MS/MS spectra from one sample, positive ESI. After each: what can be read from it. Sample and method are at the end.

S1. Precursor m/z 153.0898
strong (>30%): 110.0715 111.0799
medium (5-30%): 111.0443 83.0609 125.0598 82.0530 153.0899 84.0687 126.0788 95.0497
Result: Best ion formula, uncertain: C9H13O2+. Observed at 4 s.

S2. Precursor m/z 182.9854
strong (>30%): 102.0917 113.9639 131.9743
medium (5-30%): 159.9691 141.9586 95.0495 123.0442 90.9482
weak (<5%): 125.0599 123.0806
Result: Probably not a sample metabolite as such: iron adduct ion, FeC5H7N2O2+. Confidence 0.70. Observed at 34 s.

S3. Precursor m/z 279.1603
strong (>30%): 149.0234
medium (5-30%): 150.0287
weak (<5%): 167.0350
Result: [M+H]+ of C16H22O4; a weak lead is Dibutyl phthalate, CCCCOC(=O)c1ccccc1C(=O)OCCCC or something close to it. Class: Benzene and substituted derivatives. A better scan would help confirm this. Confidence 0.63. Observed at 5 s.
Possible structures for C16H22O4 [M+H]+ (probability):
  Dibutyl phthalate, CCCCOC(=O)c1ccccc1C(=O)OCCCC: 0.63
  Diisobutyl phthalate, CC(C)COC(=O)c1ccccc1C(=O)OCC(C)C: 0.07
  none of these: 0.30

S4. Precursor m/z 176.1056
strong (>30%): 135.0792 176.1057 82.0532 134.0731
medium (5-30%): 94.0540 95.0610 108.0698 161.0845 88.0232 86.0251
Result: Best ion formula, uncertain: C9H15NNaO+. Another ion of the same compound would help confirm this. Observed at 3 s.

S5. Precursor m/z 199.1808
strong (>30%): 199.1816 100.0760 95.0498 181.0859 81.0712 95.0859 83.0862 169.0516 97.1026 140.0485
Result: Best ion formula, uncertain: C11H23N2O+. The call may need more than this one scan. Observed at 5 s.

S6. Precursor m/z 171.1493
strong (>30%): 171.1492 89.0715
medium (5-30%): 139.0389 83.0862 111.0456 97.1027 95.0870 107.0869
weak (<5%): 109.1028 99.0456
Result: C9H19N2O+; most likely C9H18N2O as [M+H]+. No structure assigned. Confidence 0.90. Observed at 3 s.
Possible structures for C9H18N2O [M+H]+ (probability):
  3-Cyclohexyl-1,1-dimethylurea, CN(C)C(=O)NC1CCCCC1: 0.25
  1-Cyclohexyl-3-ethylurea, CCNC(=O)NC1CCCCC1: 0.05
  none of these: 0.70

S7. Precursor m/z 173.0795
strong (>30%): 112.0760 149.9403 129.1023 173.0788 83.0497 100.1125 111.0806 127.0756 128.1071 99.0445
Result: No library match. No formula scored well. Low-mass fragments fit 127.0756 C7H11O2+, 112.0760 C6H10NO+, 111.0806 C7H11O+, 99.0445 C5H7O2+, 83.0497 C5H7O+. Observed at 32 s.

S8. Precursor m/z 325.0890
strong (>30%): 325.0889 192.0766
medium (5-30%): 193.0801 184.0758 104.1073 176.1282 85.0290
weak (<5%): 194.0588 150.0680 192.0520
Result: Best ion formula, uncertain: C13H18NaO8+. Another ion of the same compound would help confirm this. Confidence 0.81. Observed at 33 s.

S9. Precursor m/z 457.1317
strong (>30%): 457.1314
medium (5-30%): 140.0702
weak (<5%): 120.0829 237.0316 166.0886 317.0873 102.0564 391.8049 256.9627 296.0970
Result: Best ion formula, uncertain: C18H26NaO12+. Another ion of the same compound would help confirm this. Observed at 34 s.

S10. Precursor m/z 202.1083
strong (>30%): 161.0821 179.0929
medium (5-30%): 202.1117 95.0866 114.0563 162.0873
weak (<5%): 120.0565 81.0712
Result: The ion is C10H12N5+. A better scan would help confirm this. Confidence 0.97. Observed at 5 s.

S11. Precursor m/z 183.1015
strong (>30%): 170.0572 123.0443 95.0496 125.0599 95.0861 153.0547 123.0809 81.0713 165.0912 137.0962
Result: C10H15O3+; most likely C10H14O3 as [M+H]+. No structure assigned. Confidence 0.85. Observed at 22 s.

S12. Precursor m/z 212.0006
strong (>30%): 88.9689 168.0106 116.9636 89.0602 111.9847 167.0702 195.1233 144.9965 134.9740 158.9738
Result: Probably not a sample metabolite as such: iron adduct ion, FeC7H10NO3+. Confidence 0.93. Observed at 33 s.

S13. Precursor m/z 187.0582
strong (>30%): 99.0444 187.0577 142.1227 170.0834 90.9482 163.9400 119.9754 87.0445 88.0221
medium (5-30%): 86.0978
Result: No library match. No formula scored well. Low-mass fragments fit 87.0445 C4H7O2+. Observed at 32 s.

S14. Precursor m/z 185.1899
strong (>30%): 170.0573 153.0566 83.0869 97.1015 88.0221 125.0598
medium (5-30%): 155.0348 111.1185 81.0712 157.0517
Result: C12H25O+; most likely C12H24O as [M+H]+. No structure assigned. Some main peaks are unassigned, so the spectrum may be mixed. Observed at 26 s.

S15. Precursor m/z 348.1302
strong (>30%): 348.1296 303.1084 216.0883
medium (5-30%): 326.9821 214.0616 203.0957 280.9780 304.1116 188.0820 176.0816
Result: [M+H]+ of C15H17N5O5; probably Kinetin Riboside, OCC1OC(n2cnc3c(NCc4ccco4)ncnc32)C(O)C1O or a near isomer. A better scan would help confirm this. Confidence 0.78. Observed at 34 s.
Possible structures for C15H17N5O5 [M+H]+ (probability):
  Kinetin Riboside, OCC1OC(n2cnc3c(NCc4ccco4)ncnc32)C(O)C1O: 0.38
  none of these: 0.62

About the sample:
Organism: Homo sapiens
Mass spectrometer: Q Exactive
Preparation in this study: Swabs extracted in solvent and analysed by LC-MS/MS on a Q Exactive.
Material: skin swab
Area: right
Dataset: MS Group 3 through 3
Tags: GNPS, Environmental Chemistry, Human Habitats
